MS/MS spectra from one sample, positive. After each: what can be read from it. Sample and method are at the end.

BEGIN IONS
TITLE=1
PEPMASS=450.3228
121.104 77 C9H13+
133.103 53 C10H13+
149.096 53 C10H13O+
159.118 65 C12H15+
203.144 82 C14H19O+
229.162 117 C16H21O+
241.188 53
243.212 83 C18H27+
321.258 83 C24H33+
339.274 84 C24H35O+
357.284 98 C24H37O2+
394.266 70
414.234 59
414.301 999 C26H40NO3+
415.303 193
431.244 77
431.278 53
432.315 189 C26H42NO4+
433.315 113
447.267 60
448.291 100
450.329 96
END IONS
Likely formula C26H43NO5 ([M+H]+, ion C26H44NO5+). Class: Steroids and steroid derivatives. Confidence 0.90. Retention 357 s.
Structure candidates for C26H43NO5 [M+H]+, most likely first: glycodeoxycholic acid, CC(CCC(=O)NCC(=O)O)C1CCC2C3CCC4CC(O)CCC4(C)C3CC(O)C12C 0.30; Glycohyodeoxycholic acid, CC(CCC(=O)NCC(=O)O)C1CCC2C3CC(O)C4CC(O)CCC4(C)C3CCC12C 0.09; none of these 0.61

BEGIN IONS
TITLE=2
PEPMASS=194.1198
107.048 114 C7H7O+
120.085 105
135.044 368 C8H7O2+
150.094 101 C9H12NO+
173.106 114
184.030 79
194.119 999 C11H16NO2+ (precursor)
END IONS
Likely formula C11H15NO2 ([M+H]+, ion C11H16NO2+). A better scan would help confirm this. Confidence 0.74. Retention 364 s.

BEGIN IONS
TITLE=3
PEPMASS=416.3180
81.069 97 C6H9+
119.086 77 C9H11+
135.118 60 C10H15+
147.117 53 C11H15+
159.119 31
161.133 95 C12H17+
175.153 36
187.150 30
195.139 31
201.165 51 C15H21+
215.184 85
221.158 58
243.212 31
247.172 31
339.274 60 C24H35O+
357.281 999 C24H37O2+
358.282 165
375.295 38
414.332 109
END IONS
Ion formula probably C26H42NO3+. A better scan would help confirm this. Confidence 0.89. Retention 369 s.

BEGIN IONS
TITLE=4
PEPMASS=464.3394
90.053 49
130.068 52
149.132 65 C11H17+
161.096 41 C11H13O+
189.163 55 C14H21+
215.179 40 C16H23+
229.158 58 C16H21O+
245.191 45 C17H25O+
311.233 43
321.260 102 C24H33+
339.273 115 C24H35O+
428.316 999 C27H42NO3+
429.270 44
429.324 176
430.329 84
446.324 255 C27H44NO4+
447.324 96
448.327 108
449.280 41
449.335 47
462.158 46
462.337 46
END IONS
Likely formula C27H45NO5 ([M+H]+, ion C27H46NO5+). Class: Steroids and steroid derivatives. Confidence 0.78. Retention 369 s.

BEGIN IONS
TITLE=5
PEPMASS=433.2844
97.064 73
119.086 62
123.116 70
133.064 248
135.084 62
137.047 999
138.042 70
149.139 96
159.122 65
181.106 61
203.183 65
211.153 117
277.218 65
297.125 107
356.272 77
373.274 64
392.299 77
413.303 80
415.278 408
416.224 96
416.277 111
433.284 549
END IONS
Losses from the precursor: H2O to 415.278. Small ions: 149.139 C5H17N4O+. Retention 369 s.

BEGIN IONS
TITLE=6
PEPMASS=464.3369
90.055 92 C3H8NO2+
123.119 77 C9H15+
172.105 73
177.130 83 C12H17O+
213.166 97 C16H21+
229.199 63 C17H25+
339.270 143 C24H35O+
340.279 99
361.226 74
414.298 63 C26H40NO3+
415.321 71
418.238 70
428.319 999 C27H42NO3+
429.320 306
430.304 70
446.292 92
446.332 318 C27H44NO4+
447.334 166
448.323 69
449.320 64
462.333 83
464.337 339 C27H46NO5+ (precursor)
END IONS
Ion formula probably C27H46NO5+. Class: Steroids and steroid derivatives. Confidence 0.80. Retention 370 s.

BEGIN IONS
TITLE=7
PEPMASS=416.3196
81.070 41 C6H9+
119.086 40
133.102 66 C10H13+
135.116 72 C10H15+
147.117 106 C11H15+
149.096 41 C10H13O+
161.135 49 C12H17+
175.152 45
195.143 38
202.173 46
203.185 43
204.132 41
221.156 39
229.199 51 C17H25+
289.217 45 C19H29O2+
339.269 60 C24H35O+
357.281 999 C24H37O2+
358.280 163 C23H36NO2+
375.294 110 C24H39O3+
414.274 45
414.304 49
414.336 100
END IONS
Ion formula probably C26H42NO3+. Class: Steroids and steroid derivatives. A better scan would help confirm this. Confidence 0.89. Retention 370 s.

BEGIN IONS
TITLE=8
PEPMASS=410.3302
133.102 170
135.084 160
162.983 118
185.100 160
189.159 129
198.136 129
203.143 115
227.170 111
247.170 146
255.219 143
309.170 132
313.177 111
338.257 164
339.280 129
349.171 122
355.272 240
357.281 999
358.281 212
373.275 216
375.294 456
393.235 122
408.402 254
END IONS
Ion formula probably C24H44NO4+. Retention 371 s.

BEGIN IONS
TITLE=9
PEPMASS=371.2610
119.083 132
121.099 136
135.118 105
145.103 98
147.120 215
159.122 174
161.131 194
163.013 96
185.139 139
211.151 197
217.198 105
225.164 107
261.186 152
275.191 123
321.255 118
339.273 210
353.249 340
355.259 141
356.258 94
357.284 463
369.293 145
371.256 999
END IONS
Ion formula probably C24H35O3+. Retention 373 s.

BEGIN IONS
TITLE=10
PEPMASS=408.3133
133.102 64 C10H13+
145.103 211 C11H13+
149.136 60
185.134 48 C14H17+
201.167 73 C15H21+
213.167 92 C16H21+
215.181 126 C16H23+
225.167 58
309.261 708 C23H33+
310.261 157
319.247 61 C24H31+
337.255 149 C24H33O+
355.265 718 C24H35O2+
356.266 109
357.277 50
373.276 613 C24H37O3+
374.278 202
375.285 48
391.286 999 C24H39O4+
392.288 186
393.281 47
401.755 62
END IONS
Tentatively 12-Ketolithocholic acid, CC(CCC(=O)O)C1CCC2C3CCC4CC(O)CCC4(C)C3CC(=O)C12C (C24H38O4, [M+NH4]+). Class: Steroids and steroid derivatives. Confidence 0.56. Retention 375 s.
Structure candidates for C24H38O4 [M+NH4]+, most likely first: 12-Ketolithocholic acid, CC(CCC(=O)O)C1CCC2C3CCC4CC(O)CCC4(C)C3CC(=O)C12C 0.56; 7beta-Hydroxy-12-oxo-5beta-cholan-24-oic Acid, CC(CCC(=O)O)C1CCC2C3C(O)CC4CCCCC4(C)C3CC(=O)C12C 0.07; 3a,7k-chenodeoxy-cholic-acid, CC(CCC(=O)O)C1CCC2C3C(=O)CC4CC(O)CCC4(C)C3CCC12C 0.06; none of these 0.31

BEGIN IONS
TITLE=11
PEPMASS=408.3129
119.085 58 C9H11+
145.103 230 C11H13+
147.116 55 C11H15+
149.135 96
161.136 57
199.149 96 C15H19+
201.168 68
213.166 72 C16H21+
215.182 133 C16H23+
245.156 82
309.260 854 C23H33+
310.263 206
319.239 56
337.254 200 C24H33O+
355.265 850 C24H35O2+
356.270 190
357.276 78
373.277 910 C24H37O3+
374.277 321
391.286 999 C24H39O4+
392.290 296
401.254 59
END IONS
Tentatively 12-Ketolithocholic acid, CC(CCC(=O)O)C1CCC2C3CCC4CC(O)CCC4(C)C3CC(=O)C12C (C24H38O4, [M+NH4]+). Class: Steroids and steroid derivatives. Confidence 0.56. Retention 376 s.
Structure candidates for C24H38O4 [M+NH4]+, most likely first: 12-Ketolithocholic acid, CC(CCC(=O)O)C1CCC2C3CCC4CC(O)CCC4(C)C3CC(=O)C12C 0.56; 7beta-Hydroxy-12-oxo-5beta-cholan-24-oic Acid, CC(CCC(=O)O)C1CCC2C3C(O)CC4CCCCC4(C)C3CC(=O)C12C 0.07; 3a,7k-chenodeoxy-cholic-acid, CC(CCC(=O)O)C1CCC2C3C(=O)CC4CC(O)CCC4(C)C3CCC12C 0.06; none of these 0.31

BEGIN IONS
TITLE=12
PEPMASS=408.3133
145.102 155 C11H13+
147.120 49
149.134 63 C11H17+
159.118 54 C12H15+
161.135 54 C12H17+
173.132 53 C13H17+
185.132 56 C14H17+
199.149 46 C15H19+
213.169 64
215.181 129 C16H23+
259.169 60
309.259 558 C23H33+
310.263 97
337.254 142 C24H33O+
355.264 623 C24H35O2+
356.267 181
373.275 760 C24H37O3+
374.280 97
391.285 999 C24H39O4+
392.251 55
392.289 185
401.258 54
END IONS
Tentatively 12-Ketolithocholic acid, CC(CCC(=O)O)C1CCC2C3CCC4CC(O)CCC4(C)C3CC(=O)C12C (C24H38O4, [M+NH4]+). Confidence 0.56. Retention 377 s.
Structure candidates for C24H38O4 [M+NH4]+, most likely first: 12-Ketolithocholic acid, CC(CCC(=O)O)C1CCC2C3CCC4CC(O)CCC4(C)C3CC(=O)C12C 0.56; 7beta-Hydroxy-12-oxo-5beta-cholan-24-oic Acid, CC(CCC(=O)O)C1CCC2C3C(O)CC4CCCCC4(C)C3CC(=O)C12C 0.07; 3a,7k-chenodeoxy-cholic-acid, CC(CCC(=O)O)C1CCC2C3C(=O)CC4CC(O)CCC4(C)C3CCC12C 0.06; none of these 0.31

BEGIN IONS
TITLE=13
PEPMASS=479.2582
90.055 119 C3H8NO2+
123.026 80 C7H7S+
145.062 150 C5H9N2O3+
148.076 113 C9H10NO+
169.030 88
175.114 100
300.231 140
318.247 162
358.227 183
376.228 85
386.215 569 C23H32NO2S+
387.217 227
413.237 75
461.246 866 C25H37N2O4S+
462.247 177
462.334 184
463.252 78
476.332 100
477.239 162
477.300 139
477.373 80
479.258 999 C25H39N2O5S+ (precursor)
END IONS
Tentatively LTD4, CCCCCC=CCC=CC=CC=CC(SCC(N)C(=O)NCC(=O)O)C(O)CCCC(=O)O or a related isomer (C25H40N2O6S, [M+H-H2O]+). A better scan would help confirm this. Confidence 0.51. Retention 382 s.
Structure candidates, most likely first: LTD4, CCCCCC=CCC=CC=CC=CC(SCC(N)C(=O)NCC(=O)O)C(O)CCCC(=O)O as [M+H-H2O]+ 0.51; CC12CCC(=NOCC(=O)NC(CS)C(=O)O)C=C1CCC1C2CCC2(C)C1CCC2(C)O as [M+H]+ 0.11; none of these 0.38

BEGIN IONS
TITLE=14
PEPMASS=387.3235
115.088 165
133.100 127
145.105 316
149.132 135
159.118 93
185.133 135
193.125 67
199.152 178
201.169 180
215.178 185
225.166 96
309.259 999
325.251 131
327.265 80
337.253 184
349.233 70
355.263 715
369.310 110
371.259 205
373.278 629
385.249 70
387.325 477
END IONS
Ion formula C21H43N2O4+; adduct and structure open. A better scan would help confirm this. Some main peaks are unassigned, so the spectrum may be mixed. Retention 382 s.

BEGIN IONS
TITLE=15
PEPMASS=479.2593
134.064 212 C5H12NOS+
165.104 123 C9H13N2O+
179.136 112
223.176 129
225.133 123 C13H21OS+
279.233 123 C18H31O2+
300.231 123
317.190 150
318.240 142
345.291 115 C22H37N2O+
386.217 316 C23H32NO2S+
387.224 177 C20H35O5S+
391.280 126 C23H39N2OS+
409.204 123 C22H33O5S+
427.353 129
435.256 137
461.248 198 C25H37N2O4S+
462.338 295
467.258 121
477.266 155
477.311 134
479.261 999 C25H39N2O5S+ (precursor)
END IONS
Tentatively LTD4, CCCCCC=CCC=CC=CC=CC(SCC(N)C(=O)NCC(=O)O)C(O)CCCC(=O)O or a related isomer (C25H40N2O6S, [M+H-H2O]+). A better scan would help confirm this. Confidence 0.53. Retention 385 s.
Structure candidates, most likely first: LTD4, CCCCCC=CCC=CC=CC=CC(SCC(N)C(=O)NCC(=O)O)C(O)CCCC(=O)O as [M+H-H2O]+ 0.53; CC12CCC(=NOCC(=O)NC(CS)C(=O)O)C=C1CCC1C2CCC2(C)C1CCC2(C)O as [M+H]+ 0.12; none of these 0.35

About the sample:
Organism: Mus musculus
MS platform: maXis
Study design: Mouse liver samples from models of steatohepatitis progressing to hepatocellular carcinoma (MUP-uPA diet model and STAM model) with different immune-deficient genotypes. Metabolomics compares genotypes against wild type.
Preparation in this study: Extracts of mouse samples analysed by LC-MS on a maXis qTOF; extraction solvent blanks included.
Run details: model: MUP-uPA; genotype: Cd8a knockout
Study: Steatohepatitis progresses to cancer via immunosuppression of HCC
Tags: HCC, NAFLD, NASH
